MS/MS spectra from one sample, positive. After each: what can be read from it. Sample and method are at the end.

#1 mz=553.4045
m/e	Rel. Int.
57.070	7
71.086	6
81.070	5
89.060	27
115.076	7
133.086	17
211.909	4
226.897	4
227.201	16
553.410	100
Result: By mass alone: 133.086 C6H13O3+, 115.076 C6H11O2+, 89.060 C4H9O2+, 81.070 C6H9+, 71.086 C5H11+, 57.070 C4H9+. Often a marker: 133.086 (polyethylene glycol unit), 89.060 (polyethylene glycol unit); isomers are possible. Retention 518 s.

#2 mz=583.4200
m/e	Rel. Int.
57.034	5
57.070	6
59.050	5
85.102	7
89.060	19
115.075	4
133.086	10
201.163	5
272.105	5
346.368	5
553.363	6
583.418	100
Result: Ranked ion formulas (unconfirmed): C33H59O8+ (score 0.77, explains 83%). Top candidate: [M+H]+ of C33H58O8. Assuming C33H59O8+: assigned ions: 201.163 C15H21+, 115.075 C6H11O2+, 85.102 C6H13+, 59.050 C3H7O+, 57.070 C4H9+, 57.034 C3H5O+. Retention 502 s.

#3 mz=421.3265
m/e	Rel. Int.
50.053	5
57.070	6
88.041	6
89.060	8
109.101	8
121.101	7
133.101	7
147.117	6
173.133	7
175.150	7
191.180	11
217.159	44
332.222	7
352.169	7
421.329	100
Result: By mass alone: 173.133 C13H17+, 147.117 C11H15+, 133.101 C10H13+, 121.101 C9H13+, 109.101 C8H13+, 89.060 C4H9O2+, 57.070 C4H9+. Often a marker: 89.060 (polyethylene glycol unit); isomers are possible. Ranked ion formulas (unconfirmed): C21H45N2O6+ (score 0.20, explains 70%). Retention 556 s.

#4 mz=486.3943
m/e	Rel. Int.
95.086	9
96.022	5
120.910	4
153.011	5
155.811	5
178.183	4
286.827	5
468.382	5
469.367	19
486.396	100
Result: Composition C31H52NO3+; not identified further. Retention 518 s.

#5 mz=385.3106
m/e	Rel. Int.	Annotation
57.070	19	C4H9+
69.070	21	C5H9+
71.086	25	C5H11+
81.070	8	C6H9+
85.101	19	C6H13+
95.086	20	C7H11+
100.076	58
105.070	20	C8H9+
107.086	23	C8H11+
109.101	8	C8H13+
121.102	20	C9H13+
123.117	8	C9H15+
135.117	11	C10H15+
159.117	11	C12H15+
185.132	9	C14H17+
199.148	9	C15H19+
245.154	24	C16H21O2+
385.308	100	precursor
Result: Best ion formula, uncertain: C26H41O2+. Another ion of the same compound would help confirm this. Retention 488 s.

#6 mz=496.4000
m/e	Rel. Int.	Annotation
67.055	7	C5H7+
69.070	7	C5H9+
70.065	4	C4H8N+
81.070	8	C6H9+
83.086	4	C6H11+
95.086	6	C7H11+
97.102	3	C7H13+
107.085	3	C8H11+
109.101	9	C8H13+
154.123	9	C9H16NO+
172.134	4	C9H18NO2+
306.243	3	C19H32NO2+
324.292	8
432.346	4	C27H46NO3+ (C2H8O2 lost)
450.359	4	C27H48NO4+ (C2H6O lost)
477.340	2
478.392	11
496.401	100	precursor
Result: Ion C29H54NO5+, likely [M+H]+ of C29H53NO5; structure open. Retention 501 s.

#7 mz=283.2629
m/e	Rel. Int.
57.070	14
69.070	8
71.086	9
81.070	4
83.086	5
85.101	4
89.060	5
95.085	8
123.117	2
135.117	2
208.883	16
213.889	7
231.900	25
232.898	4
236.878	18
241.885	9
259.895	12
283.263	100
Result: Composition C18H35O2+; not identified further. Retention 493 s.

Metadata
Species: Homo sapiens
Mass spectrometer: Q Exactive
Material: feces
Extract: 50% ethanol
Method: C18 RP-UHPLC Q Exactive positive
Swab type: S3
Project: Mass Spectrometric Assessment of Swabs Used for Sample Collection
